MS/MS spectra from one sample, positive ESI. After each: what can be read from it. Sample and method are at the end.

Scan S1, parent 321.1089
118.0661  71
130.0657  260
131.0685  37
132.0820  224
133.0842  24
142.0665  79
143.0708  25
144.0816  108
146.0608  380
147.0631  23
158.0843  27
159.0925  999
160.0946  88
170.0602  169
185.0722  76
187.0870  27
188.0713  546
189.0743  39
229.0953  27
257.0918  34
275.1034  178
Tentatively O=C(CC(O)C(=O)O)NC(Cc1c[nH]c2ccccc12)C(=O)O or a related isomer (C15H16N2O6, [M+H]+). Likely class: Carboxylic acids and derivatives. Elutes at 3.3 min.
Candidates for C15H16N2O6 [M+H]+, with the chance of each: O=C(CC(O)C(=O)O)NC(Cc1c[nH]c2ccccc12)C(=O)O, p=0.21; not listed, p=0.79
Peak assignments: 275.1034 C14H15N2O4+ (CH2O2 lost); 188.0713 C11H10NO2+ (C4H7NO4 lost); 185.0722 C11H9N2O+ (C4H8O5 lost); 170.0602 C11H8NO+ (C4H9NO5 lost); 159.0925 C10H11N2+ (C5H6O6 lost); 146.0608 C9H8NO+ (C6H9NO5 lost); 144.0816 C10H10N+ (C5H7NO6 lost); 142.0665 C10H8N+ (C5H9NO6 lost); 132.0820 C9H10N+ (C6H7NO6 lost); 130.0657 C9H8N+ (C6H9NO6 lost); 118.0661 C8H8N+

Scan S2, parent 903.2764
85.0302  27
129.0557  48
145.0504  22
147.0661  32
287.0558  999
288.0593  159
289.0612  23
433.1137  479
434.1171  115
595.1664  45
Tentatively CC1OC(OCC2OC(OC3C(Oc4c(-c5ccc(O)cc5)oc5cc(OC6OC(C)C(O)C(O)C6O)cc(O)c5c4=O)OC(CO)C(O)C3O)C(O)C(O)C2O)C(O)C(O)C1O or a related isomer (C39H50O24, [M+H]+). Likely class: Flavonoids. Elutes at 3.4 min.
Candidates for C39H50O24 [M+H]+, with the chance of each: CC1OC(Oc2c(-c3ccc(O)cc3)oc3cc(OC4OC(C)C(O)C(O)C4OC4OC(CO)C(O)C(O)C4OC4OC(CO)C(O)C(O)C4O)cc(O)c3c2=O)C(O)C(O)C1O, p=0.13; CC1OC(OCC2OC(OC3C(Oc4c(-c5ccc(O)cc5)oc5cc(OC6OC(C)C(O)C(O)C6O)cc(O)c5c4=O)OC(CO)C(O)C3O)C(O)C(O)C2O)C(O)C(O)C1O, p=0.08; CC1OC(OC2C(O)C(C)OC(Oc3cc(O)c4c(=O)c(OC5OC(COC6OC(CO)C(O)C(O)C6O)C(O)C(O)C5O)c(-c5ccc(O)cc5)oc4c3)C2O)C(O)C(O)C1O, p=0.07; CC1OC(Oc2cc(O)c3c(=O)c(OC4OC(C)C(OC5OC(CO)C(O)C(O)C5O)C(O)C4O)c(-c4ccc(O)cc4)oc3c2)C(O)C(O)C1OC1OC(CO)C(O)C(O)C1O, p=0.04; not listed, p=0.68
Peak assignments: 595.1664 C27H31O15+; 433.1137 C21H21O10+; 287.0558 C15H11O6+; 129.0557 C6H9O3+

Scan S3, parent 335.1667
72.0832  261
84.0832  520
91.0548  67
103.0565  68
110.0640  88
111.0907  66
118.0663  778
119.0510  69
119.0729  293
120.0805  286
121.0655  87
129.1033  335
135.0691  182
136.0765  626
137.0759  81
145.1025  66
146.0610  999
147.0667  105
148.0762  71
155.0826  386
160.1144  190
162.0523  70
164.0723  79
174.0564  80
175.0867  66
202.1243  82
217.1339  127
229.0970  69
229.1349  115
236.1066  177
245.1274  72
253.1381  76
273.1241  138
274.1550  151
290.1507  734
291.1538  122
By mass alone: 145.1025 C11H13+, 129.1033 C6H13N2O+, 121.0655 C8H9O+, 120.0805 C8H10N+, 118.0663 C8H8N+, 91.0548 C7H7+. Often a marker: 120.0805 (phenylalanine immonium); isomers are possible. Elutes at 3.4 min.

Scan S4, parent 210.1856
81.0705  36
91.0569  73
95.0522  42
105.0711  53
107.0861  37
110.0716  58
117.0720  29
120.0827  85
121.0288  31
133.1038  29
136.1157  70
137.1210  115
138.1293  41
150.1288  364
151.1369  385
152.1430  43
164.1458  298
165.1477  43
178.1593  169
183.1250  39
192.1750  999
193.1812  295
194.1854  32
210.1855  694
Tentatively Coccinelline, CC1CC2CCCC3CCCC(C1)[N+]32[O-] (C13H23NO, [M+H]+). Elutes at 3.4 min.
Candidates for C13H23NO [M+H]+, with the chance of each: Coccinelline, CC1CC2CCCC3CCCC(C1)[N+]32[O-], p=0.52; not listed, p=0.48
Peak assignments: 210.1855 C13H24NO+ (precursor); 192.1750 C13H22N+ (H2O lost); 178.1593 C12H20N+ (CH4O lost); 150.1288 C10H16N+ (C3H8O lost); 138.1293 C9H16N+ (C4H8O lost); 105.0711 C8H9+ (C5H15NO lost)

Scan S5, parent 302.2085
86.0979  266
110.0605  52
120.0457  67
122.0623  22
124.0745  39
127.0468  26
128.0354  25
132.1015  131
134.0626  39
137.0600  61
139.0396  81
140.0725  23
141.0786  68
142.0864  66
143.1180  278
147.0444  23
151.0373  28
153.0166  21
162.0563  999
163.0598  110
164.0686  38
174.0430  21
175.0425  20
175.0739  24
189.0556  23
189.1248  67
C14H28N3O4+; most likely C14H27N3O4 as [M+H]+. No structure assigned. This scan alone may not settle the call. Elutes at 3.5 min.
Peak assignments: 189.1248 C8H17N2O3+ (C6H11NO lost); 162.0563 C9H8NO2+ (C5H20N2O2 lost); 143.1180 C7H15N2O+ (C7H13NO3 lost); 142.0864 C7H12NO2+ (C7H16N2O2 lost); 139.0396 C7H7O3+ (C7H21N3O lost); 137.0600 C8H9O2+ (C6H19N3O2 lost); 132.1015 C6H14NO2+ (C8H14N2O2 lost); 120.0457 C7H6NO+ (C7H22N2O3 lost); 110.0605 C6H8NO+ (C8H20N2O3 lost)

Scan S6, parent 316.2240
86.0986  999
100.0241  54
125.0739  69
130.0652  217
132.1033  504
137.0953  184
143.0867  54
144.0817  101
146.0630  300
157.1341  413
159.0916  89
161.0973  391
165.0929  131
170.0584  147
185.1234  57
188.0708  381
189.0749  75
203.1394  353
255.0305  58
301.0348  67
C15H30N3O4+; most likely C15H29N3O4 as [M+H]+. No structure assigned. Elutes at 3.6 min.
Candidates for C15H29N3O4 [M+H]+, with the chance of each: Leu-Ala-Leu, CC(C)CC(N)C(=O)NC(C)C(=O)NC(CC(C)C)C(=O)O, p=0.13; Leu-Ala-Ile, CCC(C)C(NC(=O)C(C)NC(=O)C(N)CC(C)C)C(=O)O, p=0.04; Ile-Ala-Leu, CCC(C)C(N)C(=O)NC(C)C(=O)NC(CC(C)C)C(=O)O, p=0.04; Ile-Ala-Ile, CCC(C)C(N)C(=O)NC(C)C(=O)NC(C(=O)O)C(C)CC, p=0.03; not listed, p=0.76
Peak assignments: 203.1394 C9H19N2O3+ (C6H11NO lost); 170.0584 C8H10O4+•; 161.0973 C11H13O+ (C4H17N3O3 lost); 159.0916 C10H11N2+ (C5H19NO4 lost); 157.1341 C8H17N2O+ (C7H13NO3 lost); 144.0817 C10H10N+ (C5H20N2O4 lost); 143.0867 C11H11+ (C4H19N3O4 lost); 137.0953 C7H11N3+•; 132.1033 C6H14NO2+ (C9H16N2O2 lost); 130.0652 C9H8N+ (C6H22N2O4 lost)

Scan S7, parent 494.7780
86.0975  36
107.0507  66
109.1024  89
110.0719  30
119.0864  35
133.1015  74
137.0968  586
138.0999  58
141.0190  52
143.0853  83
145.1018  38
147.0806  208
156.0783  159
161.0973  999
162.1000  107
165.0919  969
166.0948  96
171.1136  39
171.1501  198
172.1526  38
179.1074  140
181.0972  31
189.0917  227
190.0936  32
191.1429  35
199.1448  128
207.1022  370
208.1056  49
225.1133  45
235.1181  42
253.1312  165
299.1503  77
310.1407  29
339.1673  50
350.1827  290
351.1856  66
By mass alone: 143.0853 C11H11+, 133.1015 C10H13+, 109.1024 C8H13+. Elutes at 3.6 min.

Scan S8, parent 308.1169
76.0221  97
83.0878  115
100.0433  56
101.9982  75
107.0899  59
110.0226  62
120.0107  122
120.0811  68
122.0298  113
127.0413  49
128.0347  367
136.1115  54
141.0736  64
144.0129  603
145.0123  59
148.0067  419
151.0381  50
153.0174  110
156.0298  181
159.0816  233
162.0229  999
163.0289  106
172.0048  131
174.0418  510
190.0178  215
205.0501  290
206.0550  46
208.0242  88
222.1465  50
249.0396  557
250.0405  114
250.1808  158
Best ion formula, uncertain: C12H22NO6S+. Elutes at 3.6 min.
Peak assignments: 190.0178 C6H8NO4S+ (C6H14O2 lost); 162.0229 C5H8NO3S+ (C7H14O3 lost); 159.0816 C11H11O+ (CH11NO5S lost); 156.0298 C6H6NO4+ (C6H16O2S lost); 148.0067 C4H6NO3S+ (C8H16O3 lost); 144.0129 C5H6NO2S+ (C7H16O4 lost); 141.0736 C8H13S+ (C4H9NO6 lost); 128.0347 C5H6NO3+ (C7H16O3S lost); 120.0811 C8H10N+ (C4H12O6S lost); 76.0221 C2H6NS+

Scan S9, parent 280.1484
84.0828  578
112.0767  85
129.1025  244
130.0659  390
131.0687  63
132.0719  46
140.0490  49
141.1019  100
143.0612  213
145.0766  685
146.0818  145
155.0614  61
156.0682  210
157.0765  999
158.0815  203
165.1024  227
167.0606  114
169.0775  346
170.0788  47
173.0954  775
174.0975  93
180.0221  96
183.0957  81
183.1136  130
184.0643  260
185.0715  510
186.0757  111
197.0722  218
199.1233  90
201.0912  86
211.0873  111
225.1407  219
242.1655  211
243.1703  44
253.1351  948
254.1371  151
By mass alone: 145.0766 C9H9N2+, 130.0659 C9H8N+, 112.0767 C6H10NO+. Often a marker: 130.0659 (indole methylene); isomers are possible. Elutes at 3.6 min.

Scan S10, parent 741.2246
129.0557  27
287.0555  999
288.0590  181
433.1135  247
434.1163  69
Tentatively CC1OC(Oc2c(-c3ccc(O)cc3)oc3cc(OC4OC(CO)C(O)C(O)C4OC4OC(C)C(O)C(O)C4O)cc(O)c3c2=O)C(O)C(O)C1O or a related isomer (C33H40O19, [M+H]+). Likely class: Flavonoids. Elutes at 3.7 min.
Candidates for C33H40O19 [M+H]+, with the chance of each: CC1OC(Oc2cc(O)c3c(=O)c(OC4OC(C)C(O)C(O)C4OC4OC(CO)C(O)C(O)C4O)c(-c4ccc(O)cc4)oc3c2)C(O)C(O)C1O, p=0.13; CC1OC(Oc2cc(O)c3c(=O)c(OC4OC(C)C(OC5OC(CO)C(O)C(O)C5O)C(O)C4O)c(-c4ccc(O)cc4)oc3c2)C(O)C(O)C1O, p=0.13; Kaempferol-3-Glucoside-2''-Rhamnoside-7-Rhamnoside, CC1OC(Oc2cc(O)c3c(=O)c(OC4OC(CO)C(O)C(O)C4OC4OC(C)C(O)C(O)C4O)c(-c4ccc(O)cc4)oc3c2)C(O)C(O)C1O, p=0.08; CC1OC(Oc2c(-c3ccc(O)cc3)oc3cc(OC4OC(CO)C(O)C(O)C4OC4OC(C)C(O)C(O)C4O)cc(O)c3c2=O)C(O)C(O)C1O, p=0.08; not listed, p=0.58
Peak assignments: 433.1135 C21H21O10+; 287.0555 C15H11O6+

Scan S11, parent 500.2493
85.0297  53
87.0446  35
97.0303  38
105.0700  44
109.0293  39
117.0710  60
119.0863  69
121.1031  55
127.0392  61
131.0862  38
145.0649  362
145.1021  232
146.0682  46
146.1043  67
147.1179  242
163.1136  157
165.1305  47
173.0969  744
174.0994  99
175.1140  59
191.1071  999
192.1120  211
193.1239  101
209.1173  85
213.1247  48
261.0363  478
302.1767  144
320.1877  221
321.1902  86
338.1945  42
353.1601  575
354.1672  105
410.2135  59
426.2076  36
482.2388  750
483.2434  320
Best ion formula, uncertain: C24H38NO10+. Elutes at 3.7 min.
Peak assignments: 482.2388 C24H36NO9+ (H2O lost); 354.1672 C18H26O7+•; 353.1601 C18H25O7+ (C6H13NO3 lost); 320.1877 C18H26NO4+ (C6H12O6 lost); 302.1767 C18H24NO3+ (C6H14O7 lost); 209.1173 C12H17O3+; 193.1239 C12H17O2+; 191.1071 C12H15O2+; 173.0969 C12H13O+; 147.1179 C11H15+; 145.1021 C11H13+; 145.0649 C10H9O+; 127.0392 C6H7O3+; 119.0863 C9H11+; 117.0710 C9H9+; 105.0700 C8H9+; 85.0297 C4H5O2+

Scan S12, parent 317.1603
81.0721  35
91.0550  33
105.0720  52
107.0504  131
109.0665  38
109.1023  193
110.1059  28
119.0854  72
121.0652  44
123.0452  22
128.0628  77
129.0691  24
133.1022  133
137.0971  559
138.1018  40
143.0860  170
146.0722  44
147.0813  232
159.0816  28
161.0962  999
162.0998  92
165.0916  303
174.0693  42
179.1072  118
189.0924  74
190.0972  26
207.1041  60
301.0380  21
Best ion formula, uncertain: C15H25O7+. Elutes at 3.7 min.
Peak assignments: 189.0924 C12H13O2+ (C3H12O5 lost); 179.1072 C11H15O2+ (C4H10O5 lost); 165.0916 C10H13O2+ (C5H12O5 lost); 161.0962 C11H13O+ (C4H12O6 lost); 147.0813 C10H11O+ (C5H14O6 lost); 143.0860 C11H11+ (C4H14O7 lost); 137.0971 C9H13O+ (C6H12O6 lost); 133.1022 C10H13+ (C5H12O7 lost); 121.0652 C8H9O+ (C7H16O6 lost); 119.0854 C9H11+ (C6H14O7 lost); 109.1023 C8H13+; 107.0504 C7H7O+

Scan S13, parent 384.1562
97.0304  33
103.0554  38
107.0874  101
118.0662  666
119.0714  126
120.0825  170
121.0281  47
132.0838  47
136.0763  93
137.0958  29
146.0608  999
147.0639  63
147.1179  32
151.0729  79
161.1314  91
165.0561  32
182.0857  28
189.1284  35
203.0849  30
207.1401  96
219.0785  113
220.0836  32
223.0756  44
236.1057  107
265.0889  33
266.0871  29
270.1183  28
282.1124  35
Best ion formula, uncertain: C20H22N3O5+. Elutes at 3.7 min.
Peak assignments: 236.1057 C13H16O4+•; 223.0756 C15H11O2+ (C5H11N3O3 lost); 219.0785 C11H11N2O3+ (C9H11NO2 lost); 151.0729 C4H11N2O4+; 146.0608 C9H8NO+; 136.0763 C8H10NO+; 121.0281 C7H5O2+; 118.0662 C8H8N+

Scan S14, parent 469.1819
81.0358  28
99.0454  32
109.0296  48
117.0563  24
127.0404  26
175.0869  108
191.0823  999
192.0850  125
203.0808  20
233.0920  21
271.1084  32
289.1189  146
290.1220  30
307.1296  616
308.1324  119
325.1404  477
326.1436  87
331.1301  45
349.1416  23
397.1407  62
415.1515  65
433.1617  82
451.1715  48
Best ion formula, uncertain: C21H29N2O10+. Elutes at 3.8 min.
Peak assignments: 451.1715 C21H27N2O9+ (H2O lost); 433.1617 C21H25N2O8+ (2 H2O lost); 415.1515 C21H23N2O7+ (3 H2O lost); 397.1407 C21H21N2O6+ (H8O4 lost); 331.1301 C17H19N2O5+ (C4H10O5 lost); 325.1404 C15H21N2O6+ (C6H8O4 lost); 307.1296 C15H19N2O5+ (C6H10O5 lost); 289.1189 C15H17N2O4+ (C6H12O6 lost); 191.0823 C10H11N2O2+; 175.0869 C10H11N2O+; 109.0296 C6H5O2+

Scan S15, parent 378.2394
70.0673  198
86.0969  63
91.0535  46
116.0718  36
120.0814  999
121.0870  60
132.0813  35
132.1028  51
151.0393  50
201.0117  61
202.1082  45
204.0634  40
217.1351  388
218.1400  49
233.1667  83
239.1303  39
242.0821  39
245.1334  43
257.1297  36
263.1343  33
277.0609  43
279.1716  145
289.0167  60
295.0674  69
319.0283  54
Tentatively Val-Ile-Phe, CCC(C)C(NC(=O)C(N)C(C)C)C(=O)NC(Cc1ccccc1)C(=O)O or a related isomer (C20H31N3O4, [M+H]+). Likely class: Polypeptides. This scan alone may not settle the call. Elutes at 3.8 min.
Candidates for C20H31N3O4 [M+H]+, with the chance of each: Val-Leu-Phe, CC(C)CC(NC(=O)C(N)C(C)C)C(=O)NC(Cc1ccccc1)C(=O)O, p=0.17; Val-Ile-Phe, CCC(C)C(NC(=O)C(N)C(C)C)C(=O)NC(Cc1ccccc1)C(=O)O, p=0.07; not listed, p=0.76
Peak assignments: 279.1716 C15H23N2O3+ (C5H9NO lost); 245.1334 C19H17+ (CH15N3O4 lost); 233.1667 C14H21N2O+ (C6H11NO3 lost); 217.1351 C13H17N2O+ (C7H15NO3 lost); 202.1082 C9H16NO4+ (C11H16N2 lost); 151.0393 C8H7O3+; 132.1028 C6H14NO2+; 120.0814 C8H10N+; 86.0969 C5H12N+

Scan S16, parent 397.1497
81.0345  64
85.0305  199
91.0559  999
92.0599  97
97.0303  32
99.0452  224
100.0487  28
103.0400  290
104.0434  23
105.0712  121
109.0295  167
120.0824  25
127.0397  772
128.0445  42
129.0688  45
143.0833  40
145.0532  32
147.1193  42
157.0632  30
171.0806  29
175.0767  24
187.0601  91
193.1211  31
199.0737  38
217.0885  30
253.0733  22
By mass alone: 109.0295 C6H5O2+, 105.0712 C8H9+, 103.0400 C4H7O3+, 99.0452 C5H7O2+, 81.0345 C5H5O+. Elutes at 3.8 min.

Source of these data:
Source given for the study: food metagenome
Mass spectrometer: maXis
Sample: setting: solid material, frozen; material: Mung_beans_NS_as_to_fat_added_in_cooking; food category: food_source_plant; extract: ethanol-water (19:1); method: C18 reverse phase UHPLC, ESI positive, Bruker maXis impact HD
Title: GFOP - Food - Beverage - Data set 1
Keywords: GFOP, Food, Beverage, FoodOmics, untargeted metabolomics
